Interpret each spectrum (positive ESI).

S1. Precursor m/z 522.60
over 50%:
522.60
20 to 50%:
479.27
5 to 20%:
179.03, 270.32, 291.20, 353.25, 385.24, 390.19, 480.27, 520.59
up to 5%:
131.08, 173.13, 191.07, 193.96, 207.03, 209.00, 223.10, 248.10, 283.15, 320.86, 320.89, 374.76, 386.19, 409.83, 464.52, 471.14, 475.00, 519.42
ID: Tentative composition C36H76N+. This scan alone may not settle the call. Retention 563 s.

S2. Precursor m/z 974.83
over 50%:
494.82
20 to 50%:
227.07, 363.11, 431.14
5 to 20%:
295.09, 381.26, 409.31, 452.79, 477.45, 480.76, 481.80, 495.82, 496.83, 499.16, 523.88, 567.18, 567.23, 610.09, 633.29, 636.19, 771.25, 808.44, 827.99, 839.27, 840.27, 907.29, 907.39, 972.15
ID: Tentative composition C63H108NO6+. This scan alone may not settle the call. Retention 685 s.

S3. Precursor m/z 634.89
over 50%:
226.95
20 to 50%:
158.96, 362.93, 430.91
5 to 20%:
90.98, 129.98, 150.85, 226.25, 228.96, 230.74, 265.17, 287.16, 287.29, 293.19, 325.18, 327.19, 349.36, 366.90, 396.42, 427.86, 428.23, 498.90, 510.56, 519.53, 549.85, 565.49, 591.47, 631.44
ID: Likely inorganic or metal-containing ion. This scan alone may not settle the call. Retention 731 s.

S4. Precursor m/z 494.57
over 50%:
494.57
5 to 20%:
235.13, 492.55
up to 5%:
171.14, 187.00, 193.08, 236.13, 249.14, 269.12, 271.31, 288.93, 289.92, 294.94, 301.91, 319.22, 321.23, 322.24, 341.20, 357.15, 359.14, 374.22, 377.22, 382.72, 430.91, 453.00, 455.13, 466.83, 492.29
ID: Tentative composition C34H72N+. This scan alone may not settle the call. Retention 564 s.

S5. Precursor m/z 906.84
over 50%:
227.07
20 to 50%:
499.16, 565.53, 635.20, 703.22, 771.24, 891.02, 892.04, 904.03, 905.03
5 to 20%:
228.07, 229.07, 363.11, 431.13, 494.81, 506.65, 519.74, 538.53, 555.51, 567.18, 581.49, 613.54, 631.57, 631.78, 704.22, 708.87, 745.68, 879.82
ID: Tentative composition C57H112NO6+. This scan alone may not settle the call. Retention 680 s.

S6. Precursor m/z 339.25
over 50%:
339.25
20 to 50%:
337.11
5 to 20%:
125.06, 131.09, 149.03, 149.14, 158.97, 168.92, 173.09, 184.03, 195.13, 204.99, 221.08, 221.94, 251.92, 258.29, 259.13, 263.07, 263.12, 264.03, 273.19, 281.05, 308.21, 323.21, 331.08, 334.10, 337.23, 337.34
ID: Tentative composition C20H35O4+. Another ion of the same compound would help confirm this. Retention 314 s.

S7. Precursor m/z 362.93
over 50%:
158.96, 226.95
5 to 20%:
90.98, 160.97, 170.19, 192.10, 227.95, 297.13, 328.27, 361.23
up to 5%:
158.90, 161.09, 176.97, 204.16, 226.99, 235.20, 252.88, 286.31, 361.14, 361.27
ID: Likely inorganic or metal-containing ion. Retention 706 s.

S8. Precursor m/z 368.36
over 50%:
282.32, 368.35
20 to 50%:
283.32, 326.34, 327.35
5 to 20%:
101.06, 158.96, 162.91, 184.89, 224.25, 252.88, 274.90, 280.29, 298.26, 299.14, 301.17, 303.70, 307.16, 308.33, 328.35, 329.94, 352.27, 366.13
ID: Tentative composition C23H46NO2+. Retention 672 s.

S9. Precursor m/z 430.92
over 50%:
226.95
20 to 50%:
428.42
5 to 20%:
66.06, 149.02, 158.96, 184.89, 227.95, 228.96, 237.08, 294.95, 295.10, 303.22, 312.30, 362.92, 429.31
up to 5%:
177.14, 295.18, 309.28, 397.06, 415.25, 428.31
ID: Likely inorganic or metal-containing ion. This scan alone may not settle the call. Retention 659 s.

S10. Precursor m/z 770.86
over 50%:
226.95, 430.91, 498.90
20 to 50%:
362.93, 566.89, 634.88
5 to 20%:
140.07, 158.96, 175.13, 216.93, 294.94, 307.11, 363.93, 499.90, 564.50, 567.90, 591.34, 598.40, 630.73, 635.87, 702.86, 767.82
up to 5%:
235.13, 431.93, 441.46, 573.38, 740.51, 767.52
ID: Probably not a sample metabolite as such: salt cluster ion, C11H7O18F6Na10+. Retention 739 s.

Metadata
Source: Cyanobacteria
Instrument: maXis
Preparation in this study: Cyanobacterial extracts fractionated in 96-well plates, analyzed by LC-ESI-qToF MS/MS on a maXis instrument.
Run details: method: LC-ESI-qToF MS/MS, maXis
Title: Cyanobacteria
